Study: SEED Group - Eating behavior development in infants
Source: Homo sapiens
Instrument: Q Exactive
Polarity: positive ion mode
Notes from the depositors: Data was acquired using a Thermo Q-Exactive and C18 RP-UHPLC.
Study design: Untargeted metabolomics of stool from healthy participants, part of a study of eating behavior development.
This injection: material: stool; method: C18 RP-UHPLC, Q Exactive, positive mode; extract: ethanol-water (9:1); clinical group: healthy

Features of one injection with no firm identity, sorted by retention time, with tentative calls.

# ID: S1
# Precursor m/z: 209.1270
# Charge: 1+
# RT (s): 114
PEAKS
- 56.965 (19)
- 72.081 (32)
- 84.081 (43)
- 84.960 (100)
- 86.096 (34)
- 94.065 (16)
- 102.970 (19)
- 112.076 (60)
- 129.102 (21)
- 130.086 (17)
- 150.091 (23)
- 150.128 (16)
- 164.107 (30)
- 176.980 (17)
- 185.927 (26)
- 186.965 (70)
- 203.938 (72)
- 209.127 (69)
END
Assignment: Mass differences fit CH3NO to 164.107. Small ions: 164.107 C10H14NO+, 150.128 C10H16N+, 150.091 C9H12NO+, 130.086 C6H12NO2+, 129.102 C6H13N2O+, 112.076 C6H10NO+, 94.065 C6H8N+, 86.096 C5H12N+, 84.081 C5H10N+, 72.081 C4H10N+.

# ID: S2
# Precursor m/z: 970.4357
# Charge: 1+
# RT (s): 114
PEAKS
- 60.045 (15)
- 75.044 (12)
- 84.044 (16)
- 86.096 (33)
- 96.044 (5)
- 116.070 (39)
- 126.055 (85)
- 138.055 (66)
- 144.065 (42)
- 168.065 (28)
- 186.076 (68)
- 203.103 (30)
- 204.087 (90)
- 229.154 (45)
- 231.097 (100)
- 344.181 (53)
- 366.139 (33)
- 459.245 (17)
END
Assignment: Small ions: 168.065 C8H10NO3+, 144.065 C6H10NO3+, 138.055 C7H8NO2+, 126.055 C6H8NO2+, 116.070 C5H10NO2+, 96.044 C5H6NO+, 86.096 C5H12N+, 84.044 C4H6NO+, 75.044 C3H7O2+, 60.045 C2H6NO+.

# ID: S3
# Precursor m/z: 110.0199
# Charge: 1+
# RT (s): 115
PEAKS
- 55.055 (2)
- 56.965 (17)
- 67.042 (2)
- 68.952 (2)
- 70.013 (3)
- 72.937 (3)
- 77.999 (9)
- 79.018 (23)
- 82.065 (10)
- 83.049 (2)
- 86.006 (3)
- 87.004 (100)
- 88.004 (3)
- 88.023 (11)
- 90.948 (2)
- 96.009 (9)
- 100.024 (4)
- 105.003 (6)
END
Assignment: Probably not a sample metabolite as such: magnesium adduct ion, MgC2H4N3O+. A better scan would help confirm this.

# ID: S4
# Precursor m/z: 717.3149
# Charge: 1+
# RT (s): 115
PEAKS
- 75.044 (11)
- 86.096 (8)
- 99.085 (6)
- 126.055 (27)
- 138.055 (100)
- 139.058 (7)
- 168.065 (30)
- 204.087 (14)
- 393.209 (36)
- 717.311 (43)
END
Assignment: Tentative formulas, best first: C39H49N4O5S2+ (score 0.12, explains 94%). Mass differences fit C12H20O10 to 393.209. Small ions: 168.065 C8H10NO3+, 138.055 C7H8NO2+, 126.055 C6H8NO2+, 86.096 C5H12N+, 75.044 C3H7O2+.

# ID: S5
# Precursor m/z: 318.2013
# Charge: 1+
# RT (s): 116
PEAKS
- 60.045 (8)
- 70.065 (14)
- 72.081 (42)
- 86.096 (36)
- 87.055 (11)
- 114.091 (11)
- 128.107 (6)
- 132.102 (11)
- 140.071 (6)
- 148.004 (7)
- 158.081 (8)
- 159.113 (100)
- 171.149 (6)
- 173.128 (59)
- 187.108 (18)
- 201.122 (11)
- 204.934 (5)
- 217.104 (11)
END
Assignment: Tentatively Ser-Val-Leu, CC(C)CC(NC(=O)C(NC(=O)C(N)CO)C(C)C)C(=O)O or a related isomer (C14H27N3O5, [M+H]+).
Fragment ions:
60.045 C2H6NO+
70.065 C4H8N+
72.081 C4H10N+
86.096 C5H12N+
87.055 C3H7N2O+
114.091 C6H12NO+
128.107 C7H14NO+ (loss of C7H14N2O4)
132.102 C6H14NO2+ (loss of C8H14N2O3)
140.071 C7H10NO2+ (loss of C7H18N2O3)
158.081 C7H12NO3+ (loss of C7H16N2O2)
159.113 C7H15N2O2+ (loss of C7H13NO3)
171.149 C9H19N2O+ (loss of C5H9NO4)
173.128 C8H17N2O2+ (loss of C6H11NO3)
187.108 C8H15N2O3+ (loss of C6H13NO2)
201.122 C9H17N2O3+ (loss of C5H11NO2)
Possible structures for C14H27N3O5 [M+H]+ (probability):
Ser-Val-Ile, CCC(C)C(NC(=O)C(NC(=O)C(N)CO)C(C)C)C(=O)O, p=0.20
Ser-Val-Leu, CC(C)CC(NC(=O)C(NC(=O)C(N)CO)C(C)C)C(=O)O, p=0.15
Ser-Leu-Val, CC(C)CC(NC(=O)C(N)CO)C(=O)NC(C(=O)O)C(C)C, p=0.07
not listed, p=0.58

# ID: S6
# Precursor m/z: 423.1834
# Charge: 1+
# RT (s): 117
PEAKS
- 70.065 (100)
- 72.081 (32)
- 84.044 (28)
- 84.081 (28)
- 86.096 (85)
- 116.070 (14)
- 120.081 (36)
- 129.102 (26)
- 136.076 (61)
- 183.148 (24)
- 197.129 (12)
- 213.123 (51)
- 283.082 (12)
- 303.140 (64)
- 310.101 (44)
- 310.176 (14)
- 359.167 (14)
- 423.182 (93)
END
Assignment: Mass differences fit CH2O2 + H2O to 359.167. Small ions: 136.076 C8H10NO+, 129.102 C6H13N2O+, 120.081 C8H10N+, 116.070 C5H10NO2+, 86.096 C5H12N+, 84.081 C5H10N+, 84.044 C4H6NO+, 72.081 C4H10N+, 70.065 C4H8N+.

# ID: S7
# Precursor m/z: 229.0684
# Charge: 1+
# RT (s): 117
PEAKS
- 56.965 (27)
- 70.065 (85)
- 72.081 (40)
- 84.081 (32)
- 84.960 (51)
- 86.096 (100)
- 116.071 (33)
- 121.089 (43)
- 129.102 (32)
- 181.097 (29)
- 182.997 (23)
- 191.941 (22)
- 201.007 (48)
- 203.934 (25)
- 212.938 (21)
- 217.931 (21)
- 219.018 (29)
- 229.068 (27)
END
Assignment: Small ions: 70.065 C4H8N+.

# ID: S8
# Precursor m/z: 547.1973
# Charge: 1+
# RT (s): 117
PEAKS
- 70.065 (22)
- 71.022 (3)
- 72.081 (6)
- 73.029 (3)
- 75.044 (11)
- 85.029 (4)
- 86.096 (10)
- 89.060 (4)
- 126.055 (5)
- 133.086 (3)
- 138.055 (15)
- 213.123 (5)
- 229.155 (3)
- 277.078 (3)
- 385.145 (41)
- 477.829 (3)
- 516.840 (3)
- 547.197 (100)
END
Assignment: Mass differences fit C6H10O5 to 385.145. Small ions: 138.055 C7H8NO2+, 126.055 C6H8NO2+, 89.060 C4H9O2+, 86.096 C5H12N+, 85.029 C4H5O2+, 75.044 C3H7O2+, 73.029 C3H5O2+, 72.081 C4H10N+, 70.065 C4H8N+.

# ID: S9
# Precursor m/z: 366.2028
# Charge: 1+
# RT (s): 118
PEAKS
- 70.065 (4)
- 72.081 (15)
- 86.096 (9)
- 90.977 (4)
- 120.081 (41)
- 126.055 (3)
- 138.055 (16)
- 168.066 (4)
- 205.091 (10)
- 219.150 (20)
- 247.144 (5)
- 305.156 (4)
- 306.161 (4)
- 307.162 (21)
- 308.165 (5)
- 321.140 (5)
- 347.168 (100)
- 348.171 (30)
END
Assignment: Ion C18H28N3O5+, likely [M+H]+ of C18H27N3O5; structure open.

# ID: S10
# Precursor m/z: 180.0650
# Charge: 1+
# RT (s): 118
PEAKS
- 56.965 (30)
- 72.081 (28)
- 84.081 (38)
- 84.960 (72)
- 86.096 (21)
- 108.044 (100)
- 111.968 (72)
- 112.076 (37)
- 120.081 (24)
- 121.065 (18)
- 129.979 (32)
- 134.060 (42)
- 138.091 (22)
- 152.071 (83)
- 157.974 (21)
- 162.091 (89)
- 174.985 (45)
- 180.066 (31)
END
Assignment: Ion formula probably C9H10NO3+.

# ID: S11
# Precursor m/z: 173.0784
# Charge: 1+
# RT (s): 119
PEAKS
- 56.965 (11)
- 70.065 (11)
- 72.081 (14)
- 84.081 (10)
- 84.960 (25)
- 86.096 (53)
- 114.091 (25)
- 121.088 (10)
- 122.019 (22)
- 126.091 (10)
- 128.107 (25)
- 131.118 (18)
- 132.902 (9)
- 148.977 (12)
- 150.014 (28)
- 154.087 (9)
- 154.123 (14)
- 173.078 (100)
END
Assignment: Small ions: 70.065 C4H8N+.

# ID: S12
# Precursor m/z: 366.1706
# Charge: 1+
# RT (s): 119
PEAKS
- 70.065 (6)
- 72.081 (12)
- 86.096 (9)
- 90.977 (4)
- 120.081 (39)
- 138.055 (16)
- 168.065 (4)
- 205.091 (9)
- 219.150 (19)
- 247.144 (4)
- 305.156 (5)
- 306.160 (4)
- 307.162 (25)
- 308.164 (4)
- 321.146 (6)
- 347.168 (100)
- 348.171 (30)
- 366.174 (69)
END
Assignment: Small ions: 138.055 C7H8NO2+, 120.081 C8H10N+, 86.096 C5H12N+, 72.081 C4H10N+, 70.065 C4H8N+.

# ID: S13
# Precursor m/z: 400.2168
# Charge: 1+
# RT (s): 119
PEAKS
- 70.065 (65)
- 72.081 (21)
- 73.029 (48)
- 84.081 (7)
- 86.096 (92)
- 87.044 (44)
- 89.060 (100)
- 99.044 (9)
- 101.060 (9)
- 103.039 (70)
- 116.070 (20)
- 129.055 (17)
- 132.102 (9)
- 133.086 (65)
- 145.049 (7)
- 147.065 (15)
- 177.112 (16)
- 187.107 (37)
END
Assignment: Ion formula probably C17H30N5O6+. A better scan would help confirm this.
Fragment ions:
70.065 C4H8N+
72.081 C4H10N+
73.029 C3H5O2+
84.081 C5H10N+
86.096 C5H12N+
87.044 C4H7O2+
89.060 C4H9O2+
99.044 C5H7O2+
101.060 C5H9O2+
103.039 C4H7O3+
116.070 C5H10NO2+
129.055 C6H9O3+
132.102 C6H14NO2+
145.049 C6H9O4+
147.065 C6H11O4+
177.112 C8H17O4+
187.107 C8H15N2O3+

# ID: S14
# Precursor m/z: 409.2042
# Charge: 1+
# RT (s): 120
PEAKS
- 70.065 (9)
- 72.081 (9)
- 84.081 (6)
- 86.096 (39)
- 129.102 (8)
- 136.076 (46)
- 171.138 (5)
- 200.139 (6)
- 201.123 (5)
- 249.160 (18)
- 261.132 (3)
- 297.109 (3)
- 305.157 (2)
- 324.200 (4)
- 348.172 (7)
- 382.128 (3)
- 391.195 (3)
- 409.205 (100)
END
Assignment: Tentative formulas, best first: C20H27F2N4O3+ (score 0.08, explains 94%). Small ions: 171.138 C10H19O2+, 136.076 C8H10NO+, 129.102 C6H13N2O+, 86.096 C5H12N+, 84.081 C5H10N+, 72.081 C4H10N+, 70.065 C4H8N+.

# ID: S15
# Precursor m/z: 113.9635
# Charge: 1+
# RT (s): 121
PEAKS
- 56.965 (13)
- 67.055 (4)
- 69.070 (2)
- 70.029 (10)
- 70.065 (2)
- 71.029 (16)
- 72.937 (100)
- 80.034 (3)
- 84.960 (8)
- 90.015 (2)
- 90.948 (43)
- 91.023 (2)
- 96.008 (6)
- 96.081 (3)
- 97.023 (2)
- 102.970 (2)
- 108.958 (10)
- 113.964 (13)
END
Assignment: Probably not a sample metabolite as such: iron adduct ion, FeC2H4NO+.
